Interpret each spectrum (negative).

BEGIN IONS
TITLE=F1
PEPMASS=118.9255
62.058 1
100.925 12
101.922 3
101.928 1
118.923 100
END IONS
Reads as inorganic or metal-containing ion. This scan alone may not settle the call. The spectrum may be mixed. Retention 542 s. Collision energy 21.5.

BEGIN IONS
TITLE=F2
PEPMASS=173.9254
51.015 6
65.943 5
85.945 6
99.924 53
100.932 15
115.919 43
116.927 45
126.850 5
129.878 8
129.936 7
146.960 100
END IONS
Reads as inorganic or metal-containing ion. Retention 544 s. Collision energy 21.5.

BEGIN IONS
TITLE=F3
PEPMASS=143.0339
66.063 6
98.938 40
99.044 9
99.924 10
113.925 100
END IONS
Reads as inorganic or metal-containing ion. The spectrum may be mixed. Retention 543 s. Collision energy 21.5.

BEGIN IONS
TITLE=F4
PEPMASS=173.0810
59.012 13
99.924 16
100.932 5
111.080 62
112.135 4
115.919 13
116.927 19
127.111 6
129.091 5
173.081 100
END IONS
Reads as inorganic or metal-containing ion. This scan alone may not settle the call. Retention 544 s. Collision energy 21.5.

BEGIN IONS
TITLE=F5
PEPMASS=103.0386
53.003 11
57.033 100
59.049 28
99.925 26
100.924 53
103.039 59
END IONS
Mass differences fit CH2O2 to 57.033. Formula: undetermined. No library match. The spectrum may be mixed. Retention 544 s. Collision energy 21.5.

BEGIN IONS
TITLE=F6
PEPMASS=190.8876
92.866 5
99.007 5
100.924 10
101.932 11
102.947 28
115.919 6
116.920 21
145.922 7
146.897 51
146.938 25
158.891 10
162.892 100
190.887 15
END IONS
Reads as inorganic or metal-containing ion. The spectrum may be mixed. Retention 543 s. Collision energy 21.5.

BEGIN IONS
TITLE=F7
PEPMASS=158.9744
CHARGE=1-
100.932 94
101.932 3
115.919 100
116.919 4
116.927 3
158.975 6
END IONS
Reads as inorganic or metal-containing ion. Retention 543 s. Collision energy 21.5.

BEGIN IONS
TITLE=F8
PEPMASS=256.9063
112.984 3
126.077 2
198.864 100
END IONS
Reads as inorganic or metal-containing ion. This scan alone may not settle the call. Retention 544 s. Collision energy 21.5.

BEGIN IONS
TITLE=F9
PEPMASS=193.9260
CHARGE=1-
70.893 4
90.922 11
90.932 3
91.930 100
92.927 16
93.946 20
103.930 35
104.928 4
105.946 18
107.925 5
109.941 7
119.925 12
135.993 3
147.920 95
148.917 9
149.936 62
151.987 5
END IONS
Reads as inorganic or metal-containing ion. Retention 543 s. Collision energy 21.5.

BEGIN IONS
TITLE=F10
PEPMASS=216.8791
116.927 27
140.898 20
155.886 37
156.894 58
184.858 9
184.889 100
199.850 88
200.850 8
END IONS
Reads as inorganic or metal-containing ion. The spectrum may be mixed. Retention 542 s. Collision energy 21.5.

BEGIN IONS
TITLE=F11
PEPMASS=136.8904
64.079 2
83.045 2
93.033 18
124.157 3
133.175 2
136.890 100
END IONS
Reads as inorganic or metal-containing ion. This scan alone may not settle the call. Retention 542 s. Collision energy 21.5.

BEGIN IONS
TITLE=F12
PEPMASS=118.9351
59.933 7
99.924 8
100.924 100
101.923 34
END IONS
Reads as inorganic or metal-containing ion. This scan alone may not settle the call. The spectrum may be mixed. Retention 542 s. Collision energy 21.5.

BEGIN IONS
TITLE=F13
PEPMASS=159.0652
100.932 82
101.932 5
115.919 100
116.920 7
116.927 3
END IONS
Reads as inorganic or metal-containing ion. The spectrum may be mixed. Retention 544 s. Collision energy 21.5.

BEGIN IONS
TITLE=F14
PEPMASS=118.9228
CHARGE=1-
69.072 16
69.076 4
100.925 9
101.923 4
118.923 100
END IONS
Reads as inorganic or metal-containing ion. This scan alone may not settle the call. The spectrum may be mixed. Retention 544 s. Collision energy 21.5.

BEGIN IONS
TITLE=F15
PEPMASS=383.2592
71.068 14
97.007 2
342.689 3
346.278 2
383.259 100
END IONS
Ion formula probably C25H35O3-. Retention 544 s. Collision energy 21.5.

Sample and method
Organism: Solanum lycopersicum
Instrument: Thermo Q Exactive Plus Orbitrap
Study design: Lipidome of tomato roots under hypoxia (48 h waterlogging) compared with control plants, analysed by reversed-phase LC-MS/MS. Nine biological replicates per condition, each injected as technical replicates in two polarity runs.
Material: roots
Extract: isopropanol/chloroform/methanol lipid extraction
Method: C30 reversed phase, negative mode
Strain: Moneymaker
Treatment: hypoxia (48 h waterlogging)
Title: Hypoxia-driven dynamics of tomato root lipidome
